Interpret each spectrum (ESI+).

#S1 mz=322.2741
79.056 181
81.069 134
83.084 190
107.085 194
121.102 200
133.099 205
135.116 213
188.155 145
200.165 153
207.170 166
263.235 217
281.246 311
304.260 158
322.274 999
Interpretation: Composition C20H36NO2+; not identified further. It comes off at 457 s.

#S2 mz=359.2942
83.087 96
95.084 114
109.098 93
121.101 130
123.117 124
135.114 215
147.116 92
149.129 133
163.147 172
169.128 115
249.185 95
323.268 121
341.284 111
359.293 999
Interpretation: Composition C24H39O2+; not identified further. It comes off at 457 s.

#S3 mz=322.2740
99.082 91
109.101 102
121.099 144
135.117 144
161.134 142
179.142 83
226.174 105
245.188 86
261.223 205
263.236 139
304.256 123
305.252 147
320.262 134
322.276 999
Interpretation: Composition C20H36NO2+; not identified further. It comes off at 458 s.

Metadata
Species: Mus musculus
Mass spectrometer: Bruker impact HD (Q-TOF)
This injection: time: embryonic day 17.5; material: cecum
Dataset: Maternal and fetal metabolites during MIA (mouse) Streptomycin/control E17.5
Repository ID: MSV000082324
